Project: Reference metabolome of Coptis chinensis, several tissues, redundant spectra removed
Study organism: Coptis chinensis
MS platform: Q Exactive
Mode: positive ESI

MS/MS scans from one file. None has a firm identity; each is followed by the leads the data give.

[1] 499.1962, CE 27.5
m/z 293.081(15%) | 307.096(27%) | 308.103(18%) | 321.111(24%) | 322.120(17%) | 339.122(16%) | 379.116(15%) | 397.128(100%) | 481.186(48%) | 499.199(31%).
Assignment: C27H31O9+; most likely C27H30O9 as [M+H]+. No structure assigned.
Peaks:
293.081: C18H13O4+
307.096: C19H15O4+
308.103: C19H16O4+•
322.120: C20H18O4+•
339.122: C20H19O5+
397.128: C22H21O7+
481.186: C27H29O8+
499.199: C27H31O9+ (precursor)

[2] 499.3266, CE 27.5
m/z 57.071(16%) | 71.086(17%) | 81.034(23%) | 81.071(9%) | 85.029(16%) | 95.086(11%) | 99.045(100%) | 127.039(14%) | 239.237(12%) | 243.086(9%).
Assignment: Tentative composition C27H47O8+.
Peaks:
57.071: C4H9+
71.086: C5H11+
81.034: C5H5O+
81.071: C6H9+
85.029: C4H5O2+
95.086: C7H11+
99.045: C5H7O2+
127.039: C6H7O3+
239.237: C16H31O+
243.086: C11H15O6+

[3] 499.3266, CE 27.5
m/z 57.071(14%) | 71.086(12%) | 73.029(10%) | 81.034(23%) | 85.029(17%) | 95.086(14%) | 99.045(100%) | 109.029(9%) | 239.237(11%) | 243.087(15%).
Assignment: Tentative composition C27H47O8+.
Peaks:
57.071: C4H9+
71.086: C5H11+
73.029: C3H5O2+
81.034: C5H5O+
85.029: C4H5O2+
95.086: C7H11+
99.045: C5H7O2+
109.029: C6H5O2+
239.237: C16H31O+
243.087: C11H15O6+

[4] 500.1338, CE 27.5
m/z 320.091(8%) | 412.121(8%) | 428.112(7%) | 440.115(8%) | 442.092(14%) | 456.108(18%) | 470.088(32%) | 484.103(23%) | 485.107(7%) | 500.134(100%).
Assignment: C28H22NO8+; most likely C28H21NO8 as [M+H]+. No structure assigned. Class: Pyrroles.
Ranked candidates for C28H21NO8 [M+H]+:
Lamellarin D, COc1cc(-c2c3c4cc(OC)c(O)cc4oc(=O)c3n3ccc4cc(O)c(OC)cc4c23)ccc1O: 30%
Lamellarin N, COc1ccc(-c2c3c4cc(OC)c(O)cc4oc(=O)c3n3ccc4cc(O)c(OC)cc4c23)cc1O: 17%
COc1ccc(-c2c3c4cc(O)c(OC)cc4oc(=O)c3n3ccc4cc(O)c(OC)cc4c23)cc1O: 5%
none of these: 48%
Peaks:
320.091: C19H14NO4+
428.112: C25H18NO6+
440.115: C26H18NO6+
442.092: C25H16NO7+
456.108: C26H18NO7+
470.088: C26H16NO8+
484.103: C27H18NO8+
500.134: C28H22NO8+ (precursor)

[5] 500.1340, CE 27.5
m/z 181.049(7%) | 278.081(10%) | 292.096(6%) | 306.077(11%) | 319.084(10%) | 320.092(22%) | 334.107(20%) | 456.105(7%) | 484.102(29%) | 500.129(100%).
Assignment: Formula candidates: C28H22NO8+ (score 0.63, explains 81%). If right, neutral C28H21NO8, [M+H]+. Assuming C28H22NO8+: assigned ions: 484.102 C27H18NO8+, 334.107 C20H16NO4+, 320.092 C19H14NO4+, 306.077 C18H12NO4+, 292.096 C18H14NO3+, 278.081 C17H12NO3+, 181.049 C9H9O4+. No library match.

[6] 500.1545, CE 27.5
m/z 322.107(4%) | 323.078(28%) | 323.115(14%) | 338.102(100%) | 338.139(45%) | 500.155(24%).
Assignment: C25H26NO10+; most likely C25H25NO10 as [M+H]+. No structure assigned.
Peaks:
322.107: C19H16NO4+
323.078: C18H13NO5+•
323.115: C19H17NO4+•
338.102: C19H16NO5+
338.139: C20H20NO4+
500.155: C25H26NO10+ (precursor)

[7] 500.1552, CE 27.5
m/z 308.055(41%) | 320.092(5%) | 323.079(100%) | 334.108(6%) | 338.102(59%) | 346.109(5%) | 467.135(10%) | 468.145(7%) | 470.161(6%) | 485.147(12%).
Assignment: C25H26NO10+; most likely C25H25NO10 as [M+H]+. No structure assigned.
Peaks:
308.055: C17H10NO5+
320.092: C19H14NO4+
323.079: C18H13NO5+•
334.108: C20H16NO4+
338.102: C19H16NO5+
346.109: C21H16NO4+

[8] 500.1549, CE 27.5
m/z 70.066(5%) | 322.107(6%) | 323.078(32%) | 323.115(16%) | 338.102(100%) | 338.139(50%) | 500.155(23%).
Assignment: C25H26NO10+; most likely C25H25NO10 as [M+H]+. No structure assigned.
Peaks:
70.066: C4H8N+
322.107: C19H16NO4+
323.078: C18H13NO5+•
323.115: C19H17NO4+•
338.102: C19H16NO5+
338.139: C20H20NO4+
500.155: C25H26NO10+ (precursor)

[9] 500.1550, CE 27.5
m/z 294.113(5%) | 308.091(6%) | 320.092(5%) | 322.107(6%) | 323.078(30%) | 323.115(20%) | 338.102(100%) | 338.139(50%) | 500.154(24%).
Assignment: C25H26NO10+; most likely C25H25NO10 as [M+H]+. No structure assigned.
Peaks:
294.113: C18H16NO3+
308.091: C18H14NO4+
320.092: C19H14NO4+
322.107: C19H16NO4+
323.078: C18H13NO5+•
323.115: C19H17NO4+•
338.102: C19H16NO5+
338.139: C20H20NO4+
500.154: C25H26NO10+ (precursor)

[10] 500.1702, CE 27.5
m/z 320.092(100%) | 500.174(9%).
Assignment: C29H26NO7+; most likely C29H26NO7 as [M]+. No structure assigned. Class: Protoberberine alkaloids and derivatives.
Peaks:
320.092: C19H14NO4+
500.174: C29H26NO7+ (precursor)

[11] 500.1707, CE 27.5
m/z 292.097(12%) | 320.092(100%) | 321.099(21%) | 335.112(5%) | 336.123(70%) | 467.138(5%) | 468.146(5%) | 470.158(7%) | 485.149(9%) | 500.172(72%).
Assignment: C29H26NO7+; most likely C29H26NO7 as [M]+. No structure assigned.
Peaks:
292.097: C18H14NO3+
320.092: C19H14NO4+
321.099: C19H15NO4+•
335.112: C17H19O7+
336.123: C20H18NO4+
468.146: C28H22NO6+
500.172: C29H26NO7+ (precursor)

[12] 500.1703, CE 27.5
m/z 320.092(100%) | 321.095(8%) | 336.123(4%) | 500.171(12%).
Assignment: C29H26NO7+; most likely C29H26NO7 as [M]+. No structure assigned. Class: Protoberberine alkaloids and derivatives.
Peaks:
320.092: C19H14NO4+
336.123: C20H18NO4+
500.171: C29H26NO7+ (precursor)

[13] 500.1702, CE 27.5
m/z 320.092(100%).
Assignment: C29H26NO7+; most likely C29H26NO7 as [M]+. No structure assigned. Class: Protoberberine alkaloids and derivatives.
Peaks:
320.092: C19H14NO4+

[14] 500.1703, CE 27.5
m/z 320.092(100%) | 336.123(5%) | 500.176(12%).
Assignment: C29H26NO7+; most likely C29H26NO7 as [M]+. No structure assigned. Class: Protoberberine alkaloids and derivatives.
Peaks:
320.092: C19H14NO4+
336.123: C20H18NO4+
500.176: C29H26NO7+ (precursor)

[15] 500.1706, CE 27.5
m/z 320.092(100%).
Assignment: C29H26NO7+; most likely C29H26NO7 as [M]+. No structure assigned. Class: Protoberberine alkaloids and derivatives.
Peaks:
320.092: C19H14NO4+

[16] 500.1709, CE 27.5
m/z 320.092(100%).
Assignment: C29H26NO7+; most likely C29H26NO7 as [M]+. No structure assigned. Class: Protoberberine alkaloids and derivatives.
Peaks:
320.092: C19H14NO4+

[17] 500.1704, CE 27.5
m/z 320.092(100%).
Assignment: C29H26NO7+; most likely C29H26NO7 as [M]+. No structure assigned. Class: Protoberberine alkaloids and derivatives.
Peaks:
320.092: C19H14NO4+

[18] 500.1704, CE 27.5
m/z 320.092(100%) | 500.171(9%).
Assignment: C29H26NO7+; most likely C29H26NO7 as [M]+. No structure assigned. Class: Protoberberine alkaloids and derivatives.
Peaks:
320.092: C19H14NO4+
500.171: C29H26NO7+ (precursor)

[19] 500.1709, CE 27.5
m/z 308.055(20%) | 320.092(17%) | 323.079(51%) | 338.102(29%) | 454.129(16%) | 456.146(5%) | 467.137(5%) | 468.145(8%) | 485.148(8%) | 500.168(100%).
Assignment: Tentative composition C29H26NO7+.
Peaks:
308.055: C17H10NO5+
320.092: C19H14NO4+
323.079: C18H13NO5+•
338.102: C19H16NO5+
454.129: C27H20NO6+
456.146: C27H22NO6+
467.137: C28H21NO6+•
468.145: C28H22NO6+
485.148: C28H23NO7+•
500.168: C29H26NO7+ (precursor)

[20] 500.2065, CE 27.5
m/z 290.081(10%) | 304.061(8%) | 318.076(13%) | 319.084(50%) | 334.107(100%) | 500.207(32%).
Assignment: Tentative composition C30H30NO6+.
Peaks:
290.081: C18H12NO3+
304.061: C18H10NO4+
318.076: C19H12NO4+
319.084: C19H13NO4+•
334.107: C20H16NO4+
500.207: C30H30NO6+ (precursor)

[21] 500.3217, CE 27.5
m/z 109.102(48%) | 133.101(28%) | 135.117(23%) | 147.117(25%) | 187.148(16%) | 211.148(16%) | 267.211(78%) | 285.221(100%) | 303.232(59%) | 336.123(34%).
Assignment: Small ions: 147.117 C11H15+, 135.117 C10H15+, 133.101 C10H13+, 109.102 C8H13+. Formula candidates: C26H46NO8+ (score 0.31, explains 69%). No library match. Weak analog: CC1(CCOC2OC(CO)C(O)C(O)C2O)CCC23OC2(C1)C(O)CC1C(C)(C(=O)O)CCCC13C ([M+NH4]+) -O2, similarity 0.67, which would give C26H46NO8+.

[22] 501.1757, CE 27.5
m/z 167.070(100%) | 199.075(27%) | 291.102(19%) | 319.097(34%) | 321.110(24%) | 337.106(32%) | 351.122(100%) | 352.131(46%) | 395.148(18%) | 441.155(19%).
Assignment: C26H29O10+; most likely C26H28O10 as [M+H]+. No structure assigned. Class: 2-arylbenzofuran flavonoids.
Peaks:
167.070: C9H11O3+
199.075: C13H11O2+
291.102: C19H15O3+
319.097: C20H15O4+
337.106: C20H17O5+
351.122: C21H19O5+
352.131: C21H20O5+•
395.148: C23H23O6+
441.155: C24H25O8+

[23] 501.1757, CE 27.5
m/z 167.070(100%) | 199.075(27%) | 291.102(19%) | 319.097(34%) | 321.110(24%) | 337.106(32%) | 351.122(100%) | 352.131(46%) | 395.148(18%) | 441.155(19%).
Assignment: C26H29O10+; most likely C26H28O10 as [M+H]+. No structure assigned. Class: 2-arylbenzofuran flavonoids.
Peaks:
167.070: C9H11O3+
199.075: C13H11O2+
291.102: C19H15O3+
319.097: C20H15O4+
337.106: C20H17O5+
351.122: C21H19O5+
352.131: C21H20O5+•
395.148: C23H23O6+
441.155: C24H25O8+

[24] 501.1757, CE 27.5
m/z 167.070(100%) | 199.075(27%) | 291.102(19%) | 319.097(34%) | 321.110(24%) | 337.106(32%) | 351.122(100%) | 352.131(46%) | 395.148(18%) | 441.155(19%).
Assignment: C26H29O10+; most likely C26H28O10 as [M+H]+. No structure assigned. Class: 2-arylbenzofuran flavonoids.
Peaks:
167.070: C9H11O3+
199.075: C13H11O2+
291.102: C19H15O3+
319.097: C20H15O4+
337.106: C20H17O5+
351.122: C21H19O5+
352.131: C21H20O5+•
395.148: C23H23O6+
441.155: C24H25O8+

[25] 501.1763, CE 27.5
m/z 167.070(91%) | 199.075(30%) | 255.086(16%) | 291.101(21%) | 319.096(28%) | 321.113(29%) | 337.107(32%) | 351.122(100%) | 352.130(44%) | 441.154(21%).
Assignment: C26H29O10+; most likely C26H28O10 as [M+H]+. No structure assigned. Class: 2-arylbenzofuran flavonoids.
Peaks:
167.070: C9H11O3+
199.075: C13H11O2+
255.086: C12H15O6+
291.101: C19H15O3+
319.096: C20H15O4+
321.113: C20H17O4+
337.107: C20H17O5+
351.122: C21H19O5+
352.130: C21H20O5+•
441.154: C24H25O8+

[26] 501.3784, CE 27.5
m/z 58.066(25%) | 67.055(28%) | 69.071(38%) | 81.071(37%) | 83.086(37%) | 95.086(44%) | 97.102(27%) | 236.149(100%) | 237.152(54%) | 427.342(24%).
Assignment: Small ions: 97.102 C7H13+, 95.086 C7H11+, 83.086 C6H11+, 81.071 C6H9+. No confident formula. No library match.

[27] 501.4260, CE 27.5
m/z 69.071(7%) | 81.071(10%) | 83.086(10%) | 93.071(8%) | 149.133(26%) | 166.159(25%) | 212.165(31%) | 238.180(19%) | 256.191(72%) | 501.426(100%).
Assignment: Tentative composition C28H57N2O5+.
Peaks:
69.071: C5H9+
81.071: C6H9+
83.086: C6H11+
93.071: C7H9+
149.133: C11H17+
166.159: C11H20N+
212.165: C12H22NO2+
238.180: C14H24NO2+
256.191: C14H26NO3+
501.426: C28H57N2O5+ (precursor)

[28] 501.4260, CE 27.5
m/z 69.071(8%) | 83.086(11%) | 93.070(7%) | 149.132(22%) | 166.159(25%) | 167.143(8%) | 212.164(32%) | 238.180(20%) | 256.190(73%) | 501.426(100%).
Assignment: Tentative composition C28H57N2O5+.
Peaks:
69.071: C5H9+
83.086: C6H11+
93.070: C7H9+
149.132: C11H17+
166.159: C11H20N+
167.143: C11H19O+
212.164: C12H22NO2+
238.180: C14H24NO2+
256.190: C14H26NO3+
501.426: C28H57N2O5+ (precursor)

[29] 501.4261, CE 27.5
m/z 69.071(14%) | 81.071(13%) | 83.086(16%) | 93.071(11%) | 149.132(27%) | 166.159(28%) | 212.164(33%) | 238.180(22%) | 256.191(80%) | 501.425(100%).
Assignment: Tentative composition C28H57N2O5+.
Peaks:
69.071: C5H9+
81.071: C6H9+
83.086: C6H11+
93.071: C7H9+
149.132: C11H17+
166.159: C11H20N+
212.164: C12H22NO2+
238.180: C14H24NO2+
256.191: C14H26NO3+
501.425: C28H57N2O5+ (precursor)

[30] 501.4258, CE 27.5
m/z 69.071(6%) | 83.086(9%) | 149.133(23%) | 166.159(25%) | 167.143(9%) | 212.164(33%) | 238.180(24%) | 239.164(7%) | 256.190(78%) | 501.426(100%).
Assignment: Tentative composition C28H57N2O5+.
Peaks:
69.071: C5H9+
83.086: C6H11+
149.133: C11H17+
166.159: C11H20N+
167.143: C11H19O+
212.164: C12H22NO2+
238.180: C14H24NO2+
239.164: C14H23O3+
256.190: C14H26NO3+
501.426: C28H57N2O5+ (precursor)

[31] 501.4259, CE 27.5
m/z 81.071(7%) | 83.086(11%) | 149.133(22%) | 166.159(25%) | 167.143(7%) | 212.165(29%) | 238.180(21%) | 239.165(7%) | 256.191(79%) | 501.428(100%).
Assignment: Tentative composition C28H57N2O5+.
Peaks:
81.071: C6H9+
83.086: C6H11+
149.133: C11H17+
166.159: C11H20N+
167.143: C11H19O+
212.165: C12H22NO2+
238.180: C14H24NO2+
239.165: C14H23O3+
256.191: C14H26NO3+
501.428: C28H57N2O5+ (precursor)

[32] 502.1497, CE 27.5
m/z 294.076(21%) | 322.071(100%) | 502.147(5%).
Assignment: Formula candidates: C28H24NO8+ (score 0.90, explains 96%). If right, neutral C28H23NO8, [M+H]+. Assuming C28H24NO8+: assigned ions: 322.071 C18H12NO5+, 294.076 C17H12NO4+. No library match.

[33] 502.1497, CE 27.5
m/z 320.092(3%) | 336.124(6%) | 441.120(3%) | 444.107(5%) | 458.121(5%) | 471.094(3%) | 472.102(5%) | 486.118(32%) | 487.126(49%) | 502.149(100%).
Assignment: C28H24NO8+; most likely C28H23NO8 as [M+H]+. No structure assigned.
Peaks:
320.092: C19H14NO4+
336.124: C20H18NO4+
444.107: C25H18NO7+
472.102: C26H18NO8+
486.118: C27H20NO8+
487.126: C27H21NO8+•
502.149: C28H24NO8+ (precursor)

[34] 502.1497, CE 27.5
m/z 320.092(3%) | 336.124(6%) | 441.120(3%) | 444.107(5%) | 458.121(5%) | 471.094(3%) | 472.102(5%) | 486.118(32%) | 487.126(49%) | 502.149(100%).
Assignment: C28H24NO8+; most likely C28H23NO8 as [M+H]+. No structure assigned.
Peaks:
320.092: C19H14NO4+
336.124: C20H18NO4+
444.107: C25H18NO7+
472.102: C26H18NO8+
486.118: C27H20NO8+
487.126: C27H21NO8+•
502.149: C28H24NO8+ (precursor)
